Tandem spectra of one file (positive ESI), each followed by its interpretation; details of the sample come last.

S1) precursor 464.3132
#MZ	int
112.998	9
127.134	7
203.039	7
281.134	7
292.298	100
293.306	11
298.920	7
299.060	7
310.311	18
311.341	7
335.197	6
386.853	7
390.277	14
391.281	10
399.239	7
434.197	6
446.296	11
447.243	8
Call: Likely the lipid LPE O-18:2 (C23H46NO6P, [M+H]+). It comes off at 6.8 min.
Assigned peaks: m/z 390.277 C20H41NO4P+ (loss of C3H6O2) | m/z 335.197 C16H32O5P+ | m/z 310.311 C20H40NO+ | m/z 292.298 C20H38N+

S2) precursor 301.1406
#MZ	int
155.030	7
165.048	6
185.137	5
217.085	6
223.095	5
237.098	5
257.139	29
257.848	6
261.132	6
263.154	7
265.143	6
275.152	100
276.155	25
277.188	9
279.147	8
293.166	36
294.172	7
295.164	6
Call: Ion formula C16H22NaO4+; adduct and structure open. This ion alone may not settle the call. Much of the strong signal is not assigned to this ion. It comes off at 6.9 min.

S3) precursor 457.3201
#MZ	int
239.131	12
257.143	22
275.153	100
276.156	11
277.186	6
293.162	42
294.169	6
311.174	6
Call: Tentative formulas, best first: C24H46N2O4P+ (69% of fragment height). It comes off at 7.0 min.

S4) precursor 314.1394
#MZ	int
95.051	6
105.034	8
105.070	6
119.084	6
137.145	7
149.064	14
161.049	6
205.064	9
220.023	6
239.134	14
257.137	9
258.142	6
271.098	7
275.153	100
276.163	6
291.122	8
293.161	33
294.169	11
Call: Tentative composition C18H20NO4+. A better scan would help confirm this. Much of the strong signal is not assigned to this ion. It comes off at 7.0 min.

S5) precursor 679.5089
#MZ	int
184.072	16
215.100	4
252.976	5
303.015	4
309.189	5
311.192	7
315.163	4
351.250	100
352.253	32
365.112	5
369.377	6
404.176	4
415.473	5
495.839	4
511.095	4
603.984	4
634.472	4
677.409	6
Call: Tentative composition C38H72NaO8+. It comes off at 7.5 min.
Assigned peaks: m/z 351.250 C19H36NaO4+ | m/z 184.072 C9H12O4+•

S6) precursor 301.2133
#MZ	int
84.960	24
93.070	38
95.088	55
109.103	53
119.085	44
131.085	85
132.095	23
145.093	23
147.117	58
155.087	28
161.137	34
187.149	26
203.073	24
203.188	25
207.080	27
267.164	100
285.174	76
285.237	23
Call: Tentative composition C18H30NaO2+. A better scan would help confirm this. Much of the strong signal is not assigned to this ion. It comes off at 7.7 min.

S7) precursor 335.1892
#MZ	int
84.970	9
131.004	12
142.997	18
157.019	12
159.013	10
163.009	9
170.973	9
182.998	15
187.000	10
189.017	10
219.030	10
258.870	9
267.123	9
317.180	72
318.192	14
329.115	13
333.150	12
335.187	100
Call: Mass differences fit H2O to 317.180. It comes off at 7.7 min.

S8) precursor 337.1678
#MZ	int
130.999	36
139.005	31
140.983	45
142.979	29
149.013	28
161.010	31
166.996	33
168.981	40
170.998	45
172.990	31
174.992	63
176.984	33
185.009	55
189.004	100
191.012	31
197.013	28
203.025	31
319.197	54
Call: Reads as metal adduct ion. A better scan would help confirm this. It comes off at 8.1 min.

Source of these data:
Species: Homo sapiens
Mass spectrometer: maXis
Sample metadata: material: breast milk; extract: methanol-water (4:1); clinical group: healthy; method: positive ESI, C18 RP-UPLC, maXis Impact, 5 uL injection
Keywords: breast milk, GNPS, SEED CMI
